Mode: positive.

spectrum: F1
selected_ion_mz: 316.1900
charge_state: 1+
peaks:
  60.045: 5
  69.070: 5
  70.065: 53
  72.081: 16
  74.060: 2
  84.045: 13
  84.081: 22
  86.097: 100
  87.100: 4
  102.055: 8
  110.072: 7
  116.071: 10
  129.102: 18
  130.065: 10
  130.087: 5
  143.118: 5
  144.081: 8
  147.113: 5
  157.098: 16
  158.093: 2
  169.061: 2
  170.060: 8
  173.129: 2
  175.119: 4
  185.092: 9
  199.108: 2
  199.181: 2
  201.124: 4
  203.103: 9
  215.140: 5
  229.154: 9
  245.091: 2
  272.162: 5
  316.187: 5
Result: Fragments with one fitting formula: 144.081 C10H10N+, 130.087 C6H12NO2+, 130.065 C9H8N+, 116.071 C5H10NO2+, 110.072 C5H8N3+, 102.055 C4H8NO2+, 86.097 C5H12N+, 84.081 C5H10N+, 84.045 C4H6NO+, 72.081 C4H10N+, 70.065 C4H8N+, 69.070 C5H9+, 60.045 C2H6NO+. Commonly read as 86.097 (leucine or isoleucine immonium), 84.081 (lysine or pipecolate immonium), 70.065 (proline immonium), though other structures fit. Formula candidates: C19H26NO3+ (70% of fragment height). Observed at 1.1 min.

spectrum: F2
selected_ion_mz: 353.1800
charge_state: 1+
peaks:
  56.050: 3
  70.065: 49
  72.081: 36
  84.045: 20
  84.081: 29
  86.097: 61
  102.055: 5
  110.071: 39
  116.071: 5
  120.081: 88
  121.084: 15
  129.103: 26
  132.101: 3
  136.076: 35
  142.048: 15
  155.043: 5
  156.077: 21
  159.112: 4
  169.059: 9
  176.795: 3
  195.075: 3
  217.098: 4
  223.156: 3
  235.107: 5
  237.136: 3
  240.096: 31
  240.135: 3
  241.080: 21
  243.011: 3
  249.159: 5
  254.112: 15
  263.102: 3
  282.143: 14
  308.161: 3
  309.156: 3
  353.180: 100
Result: Tentative composition C14H26N4NaO5+. This ion alone may not settle the call. Confidence 0.58. Observed at 1.1 min.
Peaks:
  70.065: C4H8N+
  72.081: C4H10N+
  84.045: C4H6NO+
  84.081: C5H10N+
  86.097: C5H12N+
  102.055: C4H8NO2+
  110.071: C5H8N3+
  116.071: C5H10NO2+
  120.081: C8H10N+
  136.076: C8H10NO+
  142.048: C4H9NNaO3+
  155.043: C4H8N2NaO3+
  156.077: C6H10N3O2+
  159.112: C7H15N2O2+
  169.059: C5H10N2NaO3+
  217.098: C12H13N2O2+
  235.107: C12H15N2O3+
  240.096: C8H15N3NaO4+
  241.080: C8H14N2NaO5+
  254.112: C9H17N3NaO4+ (C5H9NO lost)
  282.143: C11H21N3NaO4+ (C3H5NO lost)
  353.180: C14H26N4NaO5+ precursor

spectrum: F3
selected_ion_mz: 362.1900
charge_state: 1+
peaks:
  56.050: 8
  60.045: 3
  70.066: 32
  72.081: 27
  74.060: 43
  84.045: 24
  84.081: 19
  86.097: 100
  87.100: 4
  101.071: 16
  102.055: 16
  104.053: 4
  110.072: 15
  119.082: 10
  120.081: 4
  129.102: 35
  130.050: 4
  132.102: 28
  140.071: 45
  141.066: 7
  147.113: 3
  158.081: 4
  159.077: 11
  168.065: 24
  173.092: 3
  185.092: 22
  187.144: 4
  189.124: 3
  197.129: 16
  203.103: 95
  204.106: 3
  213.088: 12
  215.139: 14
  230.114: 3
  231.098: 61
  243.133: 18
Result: [M+H]+ of C15H27N3O7; a weak lead is Thr-Glu-Ile, CCC(C)C(NC(=O)C(CCC(=O)O)NC(=O)C(N)C(C)O)C(=O)O or something close to it. Likely class: Polypeptides. Confidence 0.51. Observed at 1.1 min.
Peaks:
  56.050: C3H6N+
  70.066: C4H8N+
  72.081: C4H10N+
  74.060: C3H8NO+
  84.045: C4H6NO+
  84.081: C5H10N+
  86.097: C5H12N+
  101.071: C4H9N2O+
  102.055: C4H8NO2+
  110.072: C5H8N3+
  119.082: C4H11N2O2+
  120.081: C8H10N+
  132.102: C6H14NO2+
  140.071: C7H10NO2+
  141.066: C6H9N2O2+
  158.081: C7H12NO3+
  159.077: C6H11N2O3+
  168.065: C8H10NO3+
  185.092: C8H13N2O3+
  197.129: C10H17N2O2+
  203.103: C8H15N2O4+
  213.088: C9H13N2O4+
  215.139: C10H19N2O3+
  231.098: C9H15N2O5+
  243.133: C11H19N2O4+
Ranked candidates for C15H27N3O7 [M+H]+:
  Thr-Glu-Leu, CC(C)CC(NC(=O)C(CCC(=O)O)NC(=O)C(N)C(C)O)C(=O)O 0.25
  Thr-Glu-Ile, CCC(C)C(NC(=O)C(CCC(=O)O)NC(=O)C(N)C(C)O)C(=O)O 0.09
  something else 0.66

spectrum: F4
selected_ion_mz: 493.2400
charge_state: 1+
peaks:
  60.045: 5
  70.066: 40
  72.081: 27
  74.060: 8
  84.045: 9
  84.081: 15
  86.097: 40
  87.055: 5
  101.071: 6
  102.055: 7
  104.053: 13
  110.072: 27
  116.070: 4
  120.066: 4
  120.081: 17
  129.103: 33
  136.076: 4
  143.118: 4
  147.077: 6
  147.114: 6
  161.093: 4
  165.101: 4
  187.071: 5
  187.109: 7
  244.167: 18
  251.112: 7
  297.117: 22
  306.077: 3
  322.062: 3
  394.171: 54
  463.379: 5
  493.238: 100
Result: Fragments with one fitting formula: 143.118 C7H15N2O+, 136.076 C8H10NO+, 120.081 C8H10N+, 120.066 C4H10NO3+, 116.070 C5H10NO2+, 102.055 C4H8NO2+, 101.071 C4H9N2O+, 87.055 C3H7N2O+, 86.097 C5H12N+, 84.081 C5H10N+, 84.045 C4H6NO+, 74.060 C3H8NO+, 72.081 C4H10N+, 70.066 C4H8N+, 60.045 C2H6NO+. Commonly read as 120.081 (phenylalanine immonium), 86.097 (leucine or isoleucine immonium), 84.081 (lysine or pipecolate immonium), though other structures fit. Observed at 1.1 min.

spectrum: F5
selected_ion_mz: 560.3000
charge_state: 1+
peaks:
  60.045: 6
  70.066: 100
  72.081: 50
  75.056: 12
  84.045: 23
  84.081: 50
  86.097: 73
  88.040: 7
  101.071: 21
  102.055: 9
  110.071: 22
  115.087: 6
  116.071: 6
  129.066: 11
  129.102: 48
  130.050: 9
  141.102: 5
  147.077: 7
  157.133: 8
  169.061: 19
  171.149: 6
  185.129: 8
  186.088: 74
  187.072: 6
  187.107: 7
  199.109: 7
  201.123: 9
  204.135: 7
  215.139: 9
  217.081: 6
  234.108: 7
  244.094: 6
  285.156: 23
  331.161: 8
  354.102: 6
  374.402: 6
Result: Fragments with one fitting formula: 171.149 C9H19N2O+, 169.061 C7H9N2O3+, 147.077 C5H11N2O3+, 130.050 C5H8NO3+, 129.066 C5H9N2O2+, 116.071 C5H10NO2+, 115.087 C5H11N2O+, 110.071 C5H8N3+, 102.055 C4H8NO2+, 101.071 C4H9N2O+, 88.040 C3H6NO2+, 86.097 C5H12N+, 84.081 C5H10N+, 84.045 C4H6NO+, 75.056 C2H7N2O+, 72.081 C4H10N+, 70.066 C4H8N+, 60.045 C2H6NO+. Commonly read as 110.071 (histidine immonium), 86.097 (leucine or isoleucine immonium), 84.081 (lysine or pipecolate immonium), though other structures fit. Formula candidates: C26H46N3O8S+ (94% of fragment height). Observed at 1.1 min.

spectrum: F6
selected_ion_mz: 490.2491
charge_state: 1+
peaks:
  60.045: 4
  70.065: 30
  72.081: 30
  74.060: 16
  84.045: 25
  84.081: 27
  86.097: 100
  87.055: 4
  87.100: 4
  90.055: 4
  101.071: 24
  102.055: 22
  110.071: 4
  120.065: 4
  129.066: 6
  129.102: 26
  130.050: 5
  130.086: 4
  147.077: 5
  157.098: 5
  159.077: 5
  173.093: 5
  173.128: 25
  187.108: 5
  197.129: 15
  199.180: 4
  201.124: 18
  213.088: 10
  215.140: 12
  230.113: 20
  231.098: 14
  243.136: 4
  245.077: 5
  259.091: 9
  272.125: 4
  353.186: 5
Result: Tentative composition C20H36N5O9+. Confidence 0.53. Observed at 1.1 min.
Peaks:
  60.045: C2H6NO+
  70.065: C4H8N+
  72.081: C4H10N+
  74.060: C3H8NO+
  84.045: C4H6NO+
  84.081: C5H10N+
  86.097: C5H12N+
  87.055: C3H7N2O+
  90.055: C3H8NO2+
  101.071: C4H9N2O+
  102.055: C4H8NO2+
  110.071: C5H8N3+
  120.065: C4H10NO3+
  129.066: C5H9N2O2+
  130.050: C5H8NO3+
  130.086: C6H12NO2+
  147.077: C5H11N2O3+
  157.098: C7H13N2O2+
  159.077: C6H11N2O3+
  173.093: C7H13N2O3+
  173.128: C8H17N2O2+
  187.108: C8H15N2O3+
  197.129: C10H17N2O2+
  199.180: C11H23N2O+
  201.124: C9H17N2O3+
  213.088: C9H13N2O4+
  215.140: C10H19N2O3+
  230.113: C9H16N3O4+
  231.098: C9H15N2O5+
  245.077: C9H13N2O6+
  272.125: C11H18N3O5+

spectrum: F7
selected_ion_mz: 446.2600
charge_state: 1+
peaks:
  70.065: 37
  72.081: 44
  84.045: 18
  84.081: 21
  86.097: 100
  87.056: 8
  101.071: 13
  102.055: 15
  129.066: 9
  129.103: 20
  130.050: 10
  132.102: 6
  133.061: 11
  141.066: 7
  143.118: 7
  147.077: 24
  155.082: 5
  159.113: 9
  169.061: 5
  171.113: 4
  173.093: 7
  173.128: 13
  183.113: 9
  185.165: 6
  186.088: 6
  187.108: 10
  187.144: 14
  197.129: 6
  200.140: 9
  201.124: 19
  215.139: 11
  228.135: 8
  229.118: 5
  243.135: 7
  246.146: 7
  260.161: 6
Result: C19H36N5O7+; most likely C19H35N5O7 as [M+H]+. No structure assigned. Confidence 0.87. Observed at 1.1 min.
Peaks:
  70.065: C4H8N+
  72.081: C4H10N+
  84.045: C4H6NO+
  84.081: C5H10N+
  86.097: C5H12N+
  87.056: C3H7N2O+
  101.071: C4H9N2O+
  102.055: C4H8NO2+
  129.066: C5H9N2O2+
  130.050: C5H8NO3+
  132.102: C6H14NO2+
  133.061: C4H9N2O3+
  141.066: C6H9N2O2+
  143.118: C7H15N2O+
  147.077: C5H11N2O3+
  155.082: C7H11N2O2+
  159.113: C7H15N2O2+
  169.061: C7H9N2O3+
  173.093: C7H13N2O3+
  173.128: C8H17N2O2+
  183.113: C9H15N2O2+
  185.165: C10H21N2O+
  186.088: C7H12N3O3+
  187.108: C8H15N2O3+
  187.144: C9H19N2O2+
  197.129: C10H17N2O2+
  200.140: C9H18N3O2+
  201.124: C9H17N2O3+
  215.139: C10H19N2O3+
  228.135: C10H18N3O3+
  229.118: C10H17N2O4+
  243.135: C11H19N2O4+
  246.146: C10H20N3O4+
  260.161: C11H22N3O4+

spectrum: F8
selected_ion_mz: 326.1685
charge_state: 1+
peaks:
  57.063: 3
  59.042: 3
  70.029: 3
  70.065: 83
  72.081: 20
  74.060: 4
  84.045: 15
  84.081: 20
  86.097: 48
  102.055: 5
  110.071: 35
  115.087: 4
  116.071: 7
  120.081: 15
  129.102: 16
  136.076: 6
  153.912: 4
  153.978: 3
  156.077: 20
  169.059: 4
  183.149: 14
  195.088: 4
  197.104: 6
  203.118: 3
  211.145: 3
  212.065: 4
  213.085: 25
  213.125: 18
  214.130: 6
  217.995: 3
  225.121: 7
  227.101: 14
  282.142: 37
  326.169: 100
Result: C13H25N3NaO5+; most likely C13H25N3O5 as [M+Na]+. No structure assigned. Confidence 0.71. Observed at 1.1 min.
Peaks:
  70.065: C4H8N+
  72.081: C4H10N+
  74.060: C3H8NO+
  84.045: C4H6NO+
  84.081: C5H10N+
  86.097: C5H12N+
  102.055: C4H8NO2+
  110.071: C5H8N3+
  115.087: C5H11N2O+
  116.071: C5H10NO2+
  120.081: C8H10N+
  136.076: C8H10NO+
  156.077: C6H10N3O2+
  169.059: C5H10N2NaO3+
  183.149: C10H19N2O+
  212.065: C6H11N3NaO4+
  213.085: C7H14N2NaO4+
  213.125: C10H17N2O3+
  225.121: C9H18N2NaO3+
  227.101: C8H16N2NaO4+ (C5H9NO lost)
  282.142: C11H21N3NaO4+ (C2H4O lost)
  326.169: C13H25N3NaO5+ precursor

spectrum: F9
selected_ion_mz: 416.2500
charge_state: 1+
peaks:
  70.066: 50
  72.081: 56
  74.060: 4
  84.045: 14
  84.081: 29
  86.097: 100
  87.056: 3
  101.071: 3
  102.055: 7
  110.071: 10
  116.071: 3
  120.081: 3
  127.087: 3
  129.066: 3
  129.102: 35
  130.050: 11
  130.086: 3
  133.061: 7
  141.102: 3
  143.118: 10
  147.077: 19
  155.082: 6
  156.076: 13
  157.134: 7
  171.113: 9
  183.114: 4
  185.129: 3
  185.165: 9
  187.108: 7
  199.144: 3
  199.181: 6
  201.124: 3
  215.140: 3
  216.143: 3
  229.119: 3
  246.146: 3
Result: C18H34N5O6+; most likely C18H33N5O6 as [M+H]+. No structure assigned. Confidence 0.89. Observed at 1.1 min.
Peaks:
  70.066: C4H8N+
  72.081: C4H10N+
  84.045: C4H6NO+
  84.081: C5H10N+
  86.097: C5H12N+
  102.055: C4H8NO2+
  110.071: C5H8N3+
  130.050: C5H8NO3+
  133.061: C4H9N2O3+
  143.118: C7H15N2O+
  147.077: C5H11N2O3+
  155.082: C7H11N2O2+
  156.076: C6H10N3O2+
  157.134: C8H17N2O+
  171.113: C8H15N2O2+
  185.165: C10H21N2O+
  187.108: C8H15N2O3+
  199.181: C11H23N2O+

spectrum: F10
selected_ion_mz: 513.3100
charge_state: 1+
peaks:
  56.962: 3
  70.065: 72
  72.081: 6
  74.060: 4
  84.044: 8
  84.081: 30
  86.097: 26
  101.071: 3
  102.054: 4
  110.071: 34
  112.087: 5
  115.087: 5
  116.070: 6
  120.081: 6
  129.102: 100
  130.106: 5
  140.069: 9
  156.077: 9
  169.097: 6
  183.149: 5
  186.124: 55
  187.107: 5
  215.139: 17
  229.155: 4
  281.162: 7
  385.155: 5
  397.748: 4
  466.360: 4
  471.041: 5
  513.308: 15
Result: Fragments with one fitting formula: 156.077 C6H10N3O2+, 120.081 C8H10N+, 116.070 C5H10NO2+, 112.087 C5H10N3+, 110.071 C5H8N3+, 86.097 C5H12N+, 84.081 C5H10N+, 84.044 C4H6NO+, 72.081 C4H10N+, 70.065 C4H8N+. Commonly read as 110.071 (histidine immonium), 86.097 (leucine or isoleucine immonium), 84.081 (lysine or pipecolate immonium), though other structures fit. Formula candidates: C25H45N4O5S+ (94% of fragment height). Observed at 1.1 min.

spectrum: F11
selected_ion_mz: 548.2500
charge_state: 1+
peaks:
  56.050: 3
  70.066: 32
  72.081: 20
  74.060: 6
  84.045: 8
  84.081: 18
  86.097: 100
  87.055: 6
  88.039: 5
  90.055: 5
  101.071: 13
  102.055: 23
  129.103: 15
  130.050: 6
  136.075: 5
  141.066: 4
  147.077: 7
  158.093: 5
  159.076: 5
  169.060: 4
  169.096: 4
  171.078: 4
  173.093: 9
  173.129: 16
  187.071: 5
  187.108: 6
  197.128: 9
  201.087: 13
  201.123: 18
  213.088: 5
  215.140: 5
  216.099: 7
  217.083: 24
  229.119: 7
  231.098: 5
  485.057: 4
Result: Fragments with one fitting formula: 173.093 C7H13N2O3+, 159.076 C6H11N2O3+, 147.077 C5H11N2O3+, 130.050 C5H8NO3+, 102.055 C4H8NO2+, 101.071 C4H9N2O+, 90.055 C3H8NO2+, 87.055 C3H7N2O+, 86.097 C5H12N+, 84.081 C5H10N+, 84.045 C4H6NO+, 74.060 C3H8NO+, 72.081 C4H10N+, 70.066 C4H8N+. Commonly read as 86.097 (leucine or isoleucine immonium), 84.081 (lysine or pipecolate immonium), 70.066 (proline immonium), though other structures fit. Observed at 1.2 min.

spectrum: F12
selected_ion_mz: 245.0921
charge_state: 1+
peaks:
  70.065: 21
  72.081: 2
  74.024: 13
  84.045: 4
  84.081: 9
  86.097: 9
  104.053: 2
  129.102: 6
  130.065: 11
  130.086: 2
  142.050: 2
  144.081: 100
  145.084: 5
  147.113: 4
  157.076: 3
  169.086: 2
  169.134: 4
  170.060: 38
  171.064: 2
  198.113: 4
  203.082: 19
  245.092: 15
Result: Tentative composition C13H13N2O3+. This ion alone may not settle the call. Confidence 0.73. Observed at 1.1 min.
Peaks:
  70.065: C4H8N+
  74.024: C2H4NO2+
  130.065: C9H8N+
  144.081: C10H10N+
  170.060: C11H8NO+ (C2H5NO2 lost)
  203.082: C11H11N2O2+ (C2H2O lost)
  245.092: C13H13N2O3+ precursor

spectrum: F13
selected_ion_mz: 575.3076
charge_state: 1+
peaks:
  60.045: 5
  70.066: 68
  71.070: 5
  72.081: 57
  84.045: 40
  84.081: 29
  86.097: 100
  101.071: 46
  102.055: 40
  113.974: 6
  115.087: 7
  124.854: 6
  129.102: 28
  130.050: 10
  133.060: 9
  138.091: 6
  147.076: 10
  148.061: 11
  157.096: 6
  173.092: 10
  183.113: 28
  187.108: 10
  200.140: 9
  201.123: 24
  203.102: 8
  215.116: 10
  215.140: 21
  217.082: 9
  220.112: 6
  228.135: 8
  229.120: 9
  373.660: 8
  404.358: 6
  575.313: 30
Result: Fragments with one fitting formula: 173.092 C7H13N2O3+, 147.076 C5H11N2O3+, 130.050 C5H8NO3+, 115.087 C5H11N2O+, 102.055 C4H8NO2+, 101.071 C4H9N2O+, 86.097 C5H12N+, 84.081 C5H10N+, 84.045 C4H6NO+, 72.081 C4H10N+, 70.066 C4H8N+, 60.045 C2H6NO+. Commonly read as 86.097 (leucine or isoleucine immonium), 84.081 (lysine or pipecolate immonium), 84.045 (glutamate or glutamine fragment), though other structures fit. Observed at 1.1 min.

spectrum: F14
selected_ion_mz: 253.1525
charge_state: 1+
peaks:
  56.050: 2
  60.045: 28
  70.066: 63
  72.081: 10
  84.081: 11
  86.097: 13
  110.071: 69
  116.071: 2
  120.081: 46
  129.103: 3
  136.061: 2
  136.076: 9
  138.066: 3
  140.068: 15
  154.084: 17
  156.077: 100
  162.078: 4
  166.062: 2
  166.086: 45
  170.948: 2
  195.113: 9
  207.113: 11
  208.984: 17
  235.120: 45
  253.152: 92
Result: C11H22N2NaO3+; most likely C11H22N2O3 as [M+Na]+. No structure assigned. Observed at 1.1 min.

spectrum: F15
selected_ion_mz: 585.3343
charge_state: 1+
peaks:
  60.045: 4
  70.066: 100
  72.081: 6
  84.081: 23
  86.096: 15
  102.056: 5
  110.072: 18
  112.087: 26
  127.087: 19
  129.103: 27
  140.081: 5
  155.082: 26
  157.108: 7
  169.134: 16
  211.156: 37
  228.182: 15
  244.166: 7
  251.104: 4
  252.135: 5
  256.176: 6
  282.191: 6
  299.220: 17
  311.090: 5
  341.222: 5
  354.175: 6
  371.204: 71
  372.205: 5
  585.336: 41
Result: C25H45N8O8+; most likely C25H44N8O8 as [M+H]+. No structure assigned. A better scan would help confirm this. Confidence 0.74. Observed at 1.1 min.
Peaks:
  60.045: C2H6NO+
  70.066: C4H8N+
  72.081: C4H10N+
  84.081: C5H10N+
  86.096: C5H12N+
  110.072: C5H8N3+
  112.087: C5H10N3+
  127.087: C6H11N2O+
  140.081: C6H10N3O+
  155.082: C7H11N2O2+
  157.108: C6H13N4O+
  169.134: C9H17N2O+
  211.156: C10H19N4O+
  228.182: C10H22N5O+
  244.166: C11H22N3O3+
  252.135: C12H18N3O3+
  299.220: C13H27N6O2+
  311.090: C14H11N6O3+
  341.222: C21H29N2O2+
  371.204: C15H27N6O5+
  585.336: C25H45N8O8+ precursor

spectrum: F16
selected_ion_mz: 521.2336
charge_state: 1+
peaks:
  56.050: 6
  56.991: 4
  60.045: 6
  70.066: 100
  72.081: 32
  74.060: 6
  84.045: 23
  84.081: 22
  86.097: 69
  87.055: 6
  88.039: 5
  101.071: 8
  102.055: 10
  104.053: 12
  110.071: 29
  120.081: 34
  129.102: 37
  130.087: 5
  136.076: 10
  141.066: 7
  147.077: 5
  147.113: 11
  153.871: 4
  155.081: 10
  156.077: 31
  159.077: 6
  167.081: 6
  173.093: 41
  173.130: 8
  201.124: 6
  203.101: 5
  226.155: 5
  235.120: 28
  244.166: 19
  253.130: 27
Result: Fragments with one fitting formula: 173.093 C7H13N2O3+, 159.077 C6H11N2O3+, 147.113 C6H15N2O2+, 141.066 C6H9N2O2+, 130.087 C6H12NO2+, 120.081 C8H10N+, 110.071 C5H8N3+, 102.055 C4H8NO2+, 101.071 C4H9N2O+, 87.055 C3H7N2O+, 86.097 C5H12N+, 84.081 C5H10N+, 84.045 C4H6NO+, 74.060 C3H8NO+, 72.081 C4H10N+, 70.066 C4H8N+, 60.045 C2H6NO+, 56.050 C3H6N+. Commonly read as 120.081 (phenylalanine immonium), 110.071 (histidine immonium), 86.097 (leucine or isoleucine immonium), though other structures fit. Observed at 1.1 min.

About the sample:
Organism or sample type: Mus musculus
MS platform: Q Exactive
Preparation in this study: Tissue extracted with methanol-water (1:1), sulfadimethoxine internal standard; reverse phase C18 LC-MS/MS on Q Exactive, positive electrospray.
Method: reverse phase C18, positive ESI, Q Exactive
Material: duodenum
Extract: methanol-water (1:1)
Title: ABX 3D Mouse Plates 1-16
Tags: 3DMouse
